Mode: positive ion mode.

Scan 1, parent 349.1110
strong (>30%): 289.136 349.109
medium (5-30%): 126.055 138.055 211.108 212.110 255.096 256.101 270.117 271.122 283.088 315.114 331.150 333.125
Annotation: No confident match or formula. Elutes at 80 s.

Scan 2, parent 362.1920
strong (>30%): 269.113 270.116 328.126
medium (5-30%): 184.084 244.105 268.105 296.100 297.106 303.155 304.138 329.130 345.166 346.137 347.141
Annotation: Probably not a sample metabolite as such: calcium adduct ion, CaC15H34N2O3S+. (p = 0.67). Elutes at 82 s.

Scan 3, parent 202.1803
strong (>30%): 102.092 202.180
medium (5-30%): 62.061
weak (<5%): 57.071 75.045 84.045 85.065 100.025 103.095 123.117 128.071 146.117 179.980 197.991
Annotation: [M+H]+ of C11H23NO2, probably 4-Hydroxy-1-(2-hydroxyethyl)-2,2,6,6-tetramethylpiperidine, CC1(C)CC(O)CC(C)(C)N1CCO. Likely class: Piperidines. (p = 0.76). Elutes at 79 s.
Annotated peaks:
  62.061 C2H8NO+ (loss of C9H16O)
  75.045 C3H7O2+ (loss of C8H17N)
  84.045 C4H6NO+ (loss of C7H18O)
  85.065 C5H9O+ (loss of C6H15NO)
  102.092 C5H12NO+ (loss of C6H12O)
  123.117 C9H15+ (loss of C2H9NO2)
  202.180 C11H24NO2+ precursor
Possible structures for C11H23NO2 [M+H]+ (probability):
  0.76 4-Hydroxy-1-(2-hydroxyethyl)-2,2,6,6-tetramethylpiperidine, CC1(C)CC(O)CC(C)(C)N1CCO
  0.04 1-(2-hydroxyethyl)-2,2,5,6-tetramethylpiperidin-4-ol, CC1C(O)CC(C)(C)N(CCO)C1C
  0.04 1-(2-hydroxyethyl)-2,2,5,5-tetramethylpiperidin-4-ol, CC1(C)CN(CCO)C(C)(C)CC1O
  0.16 none of these

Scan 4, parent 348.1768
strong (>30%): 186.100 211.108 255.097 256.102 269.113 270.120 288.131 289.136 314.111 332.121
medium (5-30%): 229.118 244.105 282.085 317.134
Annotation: Likely formula C14H22N2O7 ([M+NH4]+, ion C14H26N3O7+). Elutes at 77 s.

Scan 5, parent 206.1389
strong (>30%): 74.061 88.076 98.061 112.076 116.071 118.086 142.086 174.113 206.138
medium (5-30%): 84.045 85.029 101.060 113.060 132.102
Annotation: Likely formula C9H19NO4 ([M+H]+, ion C9H20NO4+). (p = 0.83). Elutes at 80 s.
Annotated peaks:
  74.061 C3H8NO+ (loss of C6H12O3)
  84.045 C4H6NO+ (loss of C5H14O3)
  85.029 C4H5O2+ (loss of C5H15NO2)
  88.076 C4H10NO+ (loss of C5H10O3)
  98.061 C5H8NO+ (loss of C4H12O3)
  101.060 C5H9O2+ (loss of C4H11NO2)
  112.076 C6H10NO+ (loss of C3H10O3)
  113.060 C6H9O2+ (loss of C3H11NO2)
  116.071 C5H10NO2+ (loss of C4H10O2)
  118.086 C5H12NO2+ (loss of C4H8O2)
  132.102 C6H14NO2+ (loss of C3H6O2)
  142.086 C7H12NO2+ (loss of C2H8O2)
  174.113 C8H16NO3+ (loss of CH4O)
  206.138 C9H20NO4+ precursor

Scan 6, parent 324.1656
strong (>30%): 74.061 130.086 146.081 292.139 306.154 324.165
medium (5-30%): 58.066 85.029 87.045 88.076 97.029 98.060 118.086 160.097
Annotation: Likely formula C13H25NO8 ([M+H]+, ion C13H26NO8+). Likely class: Organooxygen compounds. (p = 0.98). Elutes at 77 s.
Annotated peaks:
  58.066 C3H8N+
  74.061 C3H8NO+
  85.029 C4H5O2+
  87.045 C4H7O2+
  88.076 C4H10NO+
  97.029 C5H5O2+
  98.060 C5H8NO+
  118.086 C5H12NO2+
  130.086 C6H12NO2+ (loss of C7H14O6)
  146.081 C6H12NO3+ (loss of C7H14O5)
  160.097 C7H14NO3+ (loss of C6H12O5)
  292.139 C12H22NO7+ (loss of CH4O)
  324.165 C13H26NO8+ precursor

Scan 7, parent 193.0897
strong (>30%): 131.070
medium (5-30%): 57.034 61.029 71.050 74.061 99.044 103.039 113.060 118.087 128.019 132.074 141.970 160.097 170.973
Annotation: Likely formula C8H17O3S ([M]+, ion C8H17O3S+). (p = 0.81). Elutes at 80 s.
Annotated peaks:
  57.034 C3H5O+ (loss of C5H12O2S)
  61.029 C2H5O2+ (loss of C6H12OS)
  71.050 C4H7O+ (loss of C4H10O2S)
  99.044 C5H7O2+ (loss of C3H10OS)
  103.039 C4H7O3+ (loss of C4H10S)
  113.060 C6H9O2+ (loss of C2H8OS)
  131.070 C6H11O3+ (loss of C2H6S)

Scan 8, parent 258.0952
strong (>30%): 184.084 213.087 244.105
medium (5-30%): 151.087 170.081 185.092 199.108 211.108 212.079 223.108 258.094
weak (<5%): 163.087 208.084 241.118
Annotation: Composition C9H17NNaO6+; not identified further. This ion alone may not settle the call. Some main peaks are unassigned, so the spectrum may be mixed. Elutes at 79 s.

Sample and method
Listed for the study as a whole: Synechococcus, environmental samples
Acquired on: Q Exactive
This injection: material: marine DOM; method: Neg mode, MS1
Study: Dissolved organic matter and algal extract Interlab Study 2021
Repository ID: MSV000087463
